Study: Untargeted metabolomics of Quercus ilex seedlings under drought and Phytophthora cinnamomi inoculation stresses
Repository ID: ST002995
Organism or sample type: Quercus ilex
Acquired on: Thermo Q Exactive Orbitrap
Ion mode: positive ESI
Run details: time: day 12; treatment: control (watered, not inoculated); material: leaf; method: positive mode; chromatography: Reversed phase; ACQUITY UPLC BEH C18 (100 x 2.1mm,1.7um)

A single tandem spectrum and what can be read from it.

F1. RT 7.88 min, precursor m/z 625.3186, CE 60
67.0545, 18 C5H7+ | 75.0327, 14
91.0541, 18 C7H7+ | 93.0703, 17 C7H9+
316.7065, 18 | 352.3177, 19
411.2007, 28 C21H31O8+ | 413.1768, 27 C18H30NaO9+
455.1882, 27 C20H32NaO10+ | 471.1845, 115
473.1994, 182 C20H34NaO11+ | 526.8742, 23
563.3195, 199 C29H48NaO9+ | 564.3185, 41
565.2935, 25 | 598.1710, 21
607.3079, 61 C30H48NaO11+ | 625.3194, 1000 C30H50NaO12+ precursor
Annotation?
Tentative composition C30H50NaO12+. Confidence 0.74.
